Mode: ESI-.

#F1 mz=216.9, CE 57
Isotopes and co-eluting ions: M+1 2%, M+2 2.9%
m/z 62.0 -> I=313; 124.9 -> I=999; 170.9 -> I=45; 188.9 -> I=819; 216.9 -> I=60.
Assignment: Likely inorganic or metal-containing ion. This scan alone may not settle the call. (p = 0.78). Retention 2.2 min.

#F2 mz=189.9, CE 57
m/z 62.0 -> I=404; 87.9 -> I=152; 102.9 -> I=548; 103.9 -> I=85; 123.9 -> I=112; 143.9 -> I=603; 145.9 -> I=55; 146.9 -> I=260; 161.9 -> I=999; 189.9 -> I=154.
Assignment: Likely inorganic or metal-containing ion. This scan alone may not settle the call. (p = 0.78). Retention 2.2 min.

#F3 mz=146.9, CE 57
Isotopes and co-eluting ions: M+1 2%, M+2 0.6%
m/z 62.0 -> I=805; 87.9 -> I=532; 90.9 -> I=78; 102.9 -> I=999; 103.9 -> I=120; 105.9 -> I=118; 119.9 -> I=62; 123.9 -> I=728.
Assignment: Likely inorganic or metal-containing ion. This scan alone may not settle the call. (p = 0.73). Retention 2.2 min.

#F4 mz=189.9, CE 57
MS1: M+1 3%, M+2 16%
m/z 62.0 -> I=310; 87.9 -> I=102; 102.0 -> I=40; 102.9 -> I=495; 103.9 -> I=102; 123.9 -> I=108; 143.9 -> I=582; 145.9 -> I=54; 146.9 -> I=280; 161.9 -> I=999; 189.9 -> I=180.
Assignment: Likely inorganic or metal-containing ion. This scan alone may not settle the call. (p = 0.78). Retention 2.3 min.

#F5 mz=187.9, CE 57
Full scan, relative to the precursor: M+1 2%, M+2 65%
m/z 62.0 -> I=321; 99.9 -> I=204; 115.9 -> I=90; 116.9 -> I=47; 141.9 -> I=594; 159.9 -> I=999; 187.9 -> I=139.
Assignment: Likely inorganic or metal-containing ion. This scan alone may not settle the call. (p = 0.78). Retention 2.2 min.

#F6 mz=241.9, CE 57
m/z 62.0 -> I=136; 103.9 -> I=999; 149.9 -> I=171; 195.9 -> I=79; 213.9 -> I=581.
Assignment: Likely inorganic or metal-containing ion. This scan alone may not settle the call. (p = 0.78). Retention 2.2 min.

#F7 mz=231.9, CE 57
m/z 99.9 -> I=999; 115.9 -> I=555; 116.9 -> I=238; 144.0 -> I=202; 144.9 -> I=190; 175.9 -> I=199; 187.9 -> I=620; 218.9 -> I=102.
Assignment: Likely inorganic or metal-containing ion. This scan alone may not settle the call. (p = 0.78). Retention 2.3 min.

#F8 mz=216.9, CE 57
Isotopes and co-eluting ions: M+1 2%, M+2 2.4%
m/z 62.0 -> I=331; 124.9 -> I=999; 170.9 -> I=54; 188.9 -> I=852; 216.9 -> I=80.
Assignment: Likely inorganic or metal-containing ion. This scan alone may not settle the call. (p = 0.78). Retention 2.3 min.

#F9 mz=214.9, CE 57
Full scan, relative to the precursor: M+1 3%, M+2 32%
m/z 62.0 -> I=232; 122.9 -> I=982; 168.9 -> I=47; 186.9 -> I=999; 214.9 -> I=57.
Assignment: Likely inorganic or metal-containing ion. This scan alone may not settle the call. (p = 0.78). Retention 2.3 min.

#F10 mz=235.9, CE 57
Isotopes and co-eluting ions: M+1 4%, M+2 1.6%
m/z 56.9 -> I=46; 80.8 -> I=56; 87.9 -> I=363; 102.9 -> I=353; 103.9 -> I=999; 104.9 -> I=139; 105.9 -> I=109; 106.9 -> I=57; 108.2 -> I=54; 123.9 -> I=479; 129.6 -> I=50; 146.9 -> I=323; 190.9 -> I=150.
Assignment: Likely inorganic or metal-containing ion. This scan alone may not settle the call. (p = 0.78). Retention 2.3 min.

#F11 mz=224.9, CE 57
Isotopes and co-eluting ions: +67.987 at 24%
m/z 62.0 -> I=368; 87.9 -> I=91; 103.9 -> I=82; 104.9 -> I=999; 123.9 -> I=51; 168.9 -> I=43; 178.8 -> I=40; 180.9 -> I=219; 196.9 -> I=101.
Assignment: Likely inorganic or metal-containing ion. This scan alone may not settle the call. (p = 0.78). Retention 2.3 min.

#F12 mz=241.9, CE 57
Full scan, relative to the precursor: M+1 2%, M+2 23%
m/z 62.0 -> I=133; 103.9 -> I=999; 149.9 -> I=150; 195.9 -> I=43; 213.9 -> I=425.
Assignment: Likely inorganic or metal-containing ion. This scan alone may not settle the call. (p = 0.78). Retention 2.3 min.

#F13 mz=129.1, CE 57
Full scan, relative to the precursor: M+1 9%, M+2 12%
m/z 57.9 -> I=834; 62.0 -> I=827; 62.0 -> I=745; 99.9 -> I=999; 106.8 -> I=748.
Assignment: Ion formula C6H9O3-; adduct and structure open. This scan alone may not settle the call. Retention 2.3 min.

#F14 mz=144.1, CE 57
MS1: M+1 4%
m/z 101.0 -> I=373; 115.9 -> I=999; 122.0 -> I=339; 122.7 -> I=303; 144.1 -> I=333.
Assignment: Best ion formula, uncertain: C6H10NO3-. This scan alone may not settle the call. Retention 2.3 min.

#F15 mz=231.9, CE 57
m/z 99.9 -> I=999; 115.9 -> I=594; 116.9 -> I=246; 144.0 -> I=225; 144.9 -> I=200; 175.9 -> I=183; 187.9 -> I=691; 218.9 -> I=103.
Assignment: Likely inorganic or metal-containing ion. This scan alone may not settle the call. (p = 0.78). Retention 2.2 min.

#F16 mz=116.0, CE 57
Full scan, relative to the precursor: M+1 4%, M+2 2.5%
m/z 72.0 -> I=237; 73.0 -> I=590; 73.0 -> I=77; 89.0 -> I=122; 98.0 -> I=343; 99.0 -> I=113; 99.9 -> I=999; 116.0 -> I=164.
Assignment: Ion formula C4H6NO3-; adduct and structure open. This scan alone may not settle the call. (p = 0.95). Retention 2.3 min.

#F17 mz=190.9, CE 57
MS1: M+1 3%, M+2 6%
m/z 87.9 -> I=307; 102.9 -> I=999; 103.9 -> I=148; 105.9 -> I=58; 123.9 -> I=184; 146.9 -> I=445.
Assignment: Likely inorganic or metal-containing ion. This scan alone may not settle the call. (p = 0.78). Retention 2.3 min.

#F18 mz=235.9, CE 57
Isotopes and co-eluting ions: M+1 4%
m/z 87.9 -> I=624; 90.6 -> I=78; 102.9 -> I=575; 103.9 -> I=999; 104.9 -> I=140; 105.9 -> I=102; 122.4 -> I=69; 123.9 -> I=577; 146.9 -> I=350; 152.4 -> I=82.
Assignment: Likely inorganic or metal-containing ion. This scan alone may not settle the call. (p = 0.78). Retention 2.2 min.

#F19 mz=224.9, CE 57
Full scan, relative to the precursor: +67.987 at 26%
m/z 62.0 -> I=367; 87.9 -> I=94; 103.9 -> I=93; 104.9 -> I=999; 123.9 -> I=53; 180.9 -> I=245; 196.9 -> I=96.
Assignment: Likely inorganic or metal-containing ion. This scan alone may not settle the call. (p = 0.78). Retention 2.2 min.

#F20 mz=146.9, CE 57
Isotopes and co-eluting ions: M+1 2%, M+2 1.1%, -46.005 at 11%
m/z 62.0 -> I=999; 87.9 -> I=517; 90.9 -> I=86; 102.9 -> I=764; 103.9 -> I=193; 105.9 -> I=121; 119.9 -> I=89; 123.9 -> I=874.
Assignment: Likely inorganic or metal-containing ion. This scan alone may not settle the call. (p = 0.74). Retention 2.3 min.

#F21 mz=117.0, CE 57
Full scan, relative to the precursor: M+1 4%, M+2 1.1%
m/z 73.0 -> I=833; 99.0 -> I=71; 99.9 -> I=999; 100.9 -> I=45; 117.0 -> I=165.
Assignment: Best ion formula, uncertain: C4H5O4-. This scan alone may not settle the call. Retention 2.3 min.

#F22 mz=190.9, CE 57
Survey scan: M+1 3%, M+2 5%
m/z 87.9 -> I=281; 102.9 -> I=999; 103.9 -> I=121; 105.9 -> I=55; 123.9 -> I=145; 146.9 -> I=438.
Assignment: Likely inorganic or metal-containing ion. This scan alone may not settle the call. (p = 0.78). Retention 2.2 min.

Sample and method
Study organism: Eggerthella lenta
MS platform: Thermo Q Exactive HF hybrid Orbitrap
Run details: chromatography: HILIC; ACQUITY UPLC BEH Amide (150 x 2.1mm,1.7um); material: Bacterial culture supernatant
Dataset: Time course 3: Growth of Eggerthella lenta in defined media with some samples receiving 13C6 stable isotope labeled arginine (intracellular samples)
